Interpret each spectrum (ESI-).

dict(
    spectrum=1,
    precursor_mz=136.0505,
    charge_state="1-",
    msms=[(136.0508, 100, "C6H6N3O- (precursor)"), (118.0399, 48, "C6H4N3- loss of H2O"), (65.0133, 41, "C3HN2- loss of C3H5NO"), (109.0398, 38, "C5H5N2O- loss of HCN"), (65.0021, 35, "C4HO- loss of C2H5N3"), (106.0399, 27, "C5H4N3- loss of CH2O"), (65.9973, 26, "C3NO- loss of C3H6N2"), (63.9611, 23), (118.1353, 18), (101.0104, 18)]
)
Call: C6H6N3O-; most likely C6H7N3O as [M-H]-. No structure assigned. (p = 0.71). Retention 2.0 min. Energy setting: 35.

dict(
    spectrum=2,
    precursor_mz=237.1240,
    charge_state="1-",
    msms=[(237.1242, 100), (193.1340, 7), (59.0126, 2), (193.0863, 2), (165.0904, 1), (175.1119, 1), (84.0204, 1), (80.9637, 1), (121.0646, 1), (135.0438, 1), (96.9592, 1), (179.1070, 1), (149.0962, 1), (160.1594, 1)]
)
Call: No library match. Formula: undetermined. By mass alone: 149.0962 C10H13O-, 59.0126 C2H3O2-. Retention 2.1 min. Energy setting: 35.

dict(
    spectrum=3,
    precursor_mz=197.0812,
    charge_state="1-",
    msms=[(153.0912, 100, "C9H13O2- loss of CO2"), (197.0814, 79, "C10H13O4- (precursor)"), (78.9848, 21), (116.9335, 10), (167.1071, 7), (179.1072, 6), (63.9613, 6), (109.0648, 6, "C7H9O- loss of C3H4O3"), (153.0354, 6), (153.0546, 6, "C8H9O3- loss of C2H4O"), (88.1159, 5), (161.1300, 5), (140.8401, 5), (128.8277, 4)]
)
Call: Tentative composition C10H13O4-. A better scan would help confirm this. (p = 0.78). Retention 2.1 min. Energy setting: 35.

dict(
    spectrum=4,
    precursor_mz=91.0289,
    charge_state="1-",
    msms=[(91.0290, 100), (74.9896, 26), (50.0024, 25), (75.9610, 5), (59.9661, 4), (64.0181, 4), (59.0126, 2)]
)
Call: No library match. Formula: undetermined. Losses from the precursor: HCN to 64.0181. By mass alone: 64.0181 C4H2N-. Retention 2.1 min. Energy setting: 35.

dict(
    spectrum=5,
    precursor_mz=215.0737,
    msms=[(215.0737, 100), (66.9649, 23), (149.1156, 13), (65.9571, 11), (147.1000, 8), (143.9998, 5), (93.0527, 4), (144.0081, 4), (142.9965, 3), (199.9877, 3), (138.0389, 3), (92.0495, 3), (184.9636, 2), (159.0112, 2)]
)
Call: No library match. Formula: undetermined. Retention 2.1 min. Energy setting: 35.

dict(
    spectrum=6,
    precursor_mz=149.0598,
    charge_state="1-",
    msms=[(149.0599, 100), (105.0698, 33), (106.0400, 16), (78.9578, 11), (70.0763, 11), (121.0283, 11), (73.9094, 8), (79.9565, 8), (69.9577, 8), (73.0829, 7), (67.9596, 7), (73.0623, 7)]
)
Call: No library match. Formula: undetermined. Losses from the precursor: C2H4 to 121.0283, CO2 to 105.0698. By mass alone: 106.0400 C5H4N3-, 105.0698 C8H9-. Retention 2.2 min. Energy setting: 35.

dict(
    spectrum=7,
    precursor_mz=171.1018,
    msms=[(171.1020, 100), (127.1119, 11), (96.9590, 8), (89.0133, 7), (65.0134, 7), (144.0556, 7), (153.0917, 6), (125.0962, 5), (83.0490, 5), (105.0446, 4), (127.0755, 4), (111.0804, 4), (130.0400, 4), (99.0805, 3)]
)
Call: Composition C9H15O3-; not identified further. A better scan would help confirm this. Retention 2.2 min. Energy setting: 35.

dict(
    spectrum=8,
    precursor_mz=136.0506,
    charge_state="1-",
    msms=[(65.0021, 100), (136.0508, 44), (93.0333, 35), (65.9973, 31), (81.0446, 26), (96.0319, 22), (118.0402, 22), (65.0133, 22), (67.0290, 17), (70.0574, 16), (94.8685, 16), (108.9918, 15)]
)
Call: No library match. Formula: undetermined. Losses from the precursor: H2O to 118.0402. By mass alone: 81.0446 C4H5N2-, 67.0290 C3H3N2-. Retention 2.2 min. Energy setting: 35.

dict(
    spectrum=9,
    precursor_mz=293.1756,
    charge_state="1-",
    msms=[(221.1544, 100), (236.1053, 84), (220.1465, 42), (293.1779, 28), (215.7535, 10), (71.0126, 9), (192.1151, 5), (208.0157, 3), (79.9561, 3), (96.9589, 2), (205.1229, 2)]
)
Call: Composition C17H25O4-; not identified further. A better scan would help confirm this. Retention 2.2 min. Energy setting: 35.

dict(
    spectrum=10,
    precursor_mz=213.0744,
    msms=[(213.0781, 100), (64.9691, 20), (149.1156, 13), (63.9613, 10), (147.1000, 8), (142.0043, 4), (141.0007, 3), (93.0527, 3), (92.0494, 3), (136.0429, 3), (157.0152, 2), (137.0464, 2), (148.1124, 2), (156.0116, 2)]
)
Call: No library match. Formula: undetermined. By mass alone: 92.0494 C6H6N-. The spectrum may be mixed. Retention 2.2 min. Energy setting: 35.

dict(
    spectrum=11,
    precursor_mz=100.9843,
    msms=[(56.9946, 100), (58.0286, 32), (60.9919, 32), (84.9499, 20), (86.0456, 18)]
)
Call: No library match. Formula: undetermined. Losses from the precursor: CO2 to 56.9946. Retention 2.2 min. Energy setting: 35.

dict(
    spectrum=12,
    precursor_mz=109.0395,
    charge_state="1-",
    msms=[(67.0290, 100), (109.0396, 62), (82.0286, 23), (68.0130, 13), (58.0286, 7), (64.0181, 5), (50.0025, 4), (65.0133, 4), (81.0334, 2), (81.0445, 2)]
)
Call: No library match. Formula: undetermined. Losses from the precursor: HCN to 82.0286, C2H2O to 67.0290. By mass alone: 82.0286 C4H4NO-, 68.0130 C3H2NO-, 67.0290 C3H3N2-, 64.0181 C4H2N-. Retention 2.3 min. Energy setting: 35.

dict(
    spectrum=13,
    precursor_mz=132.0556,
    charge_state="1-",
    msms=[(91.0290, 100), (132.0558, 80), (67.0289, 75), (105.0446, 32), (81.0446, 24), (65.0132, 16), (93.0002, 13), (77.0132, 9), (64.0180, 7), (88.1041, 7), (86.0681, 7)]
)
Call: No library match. Formula: undetermined. Losses from the precursor: HCN to 105.0446. By mass alone: 105.0446 C6H5N2-, 91.0290 C5H3N2-, 64.0180 C4H2N-. Retention 2.3 min. Energy setting: 35.

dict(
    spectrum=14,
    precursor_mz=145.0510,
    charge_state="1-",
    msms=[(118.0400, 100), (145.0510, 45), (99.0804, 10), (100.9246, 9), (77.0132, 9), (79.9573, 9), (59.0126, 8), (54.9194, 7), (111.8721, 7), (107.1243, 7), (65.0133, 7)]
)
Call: Composition C6H9O4-; not identified further. A better scan would help confirm this. Much of the strong signal is not assigned to this ion. Retention 2.4 min. Energy setting: 35.

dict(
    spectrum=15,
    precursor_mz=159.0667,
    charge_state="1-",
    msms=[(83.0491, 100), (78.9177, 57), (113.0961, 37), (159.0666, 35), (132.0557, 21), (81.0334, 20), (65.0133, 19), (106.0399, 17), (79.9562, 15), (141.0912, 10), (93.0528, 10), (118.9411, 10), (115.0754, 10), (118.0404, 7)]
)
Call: Tentative composition C8H7N4-. A better scan would help confirm this. Retention 2.4 min. Energy setting: 35.

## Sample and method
Mass spectrometer: Q Exactive
Preparation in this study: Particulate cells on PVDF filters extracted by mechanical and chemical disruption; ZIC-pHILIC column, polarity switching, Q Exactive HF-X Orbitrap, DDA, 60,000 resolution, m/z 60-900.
Material: marine particulate matter on filter
Time: 12 hours
Method: HILIC negative mode DDA
Treatment: 13C7,15N-labelled homarine
Latitude and longitude as deposited: 48.15 N, 123.01 W
Setting: Puget Sound seawater, 8 m depth, summer
Dose: 90 nM
Data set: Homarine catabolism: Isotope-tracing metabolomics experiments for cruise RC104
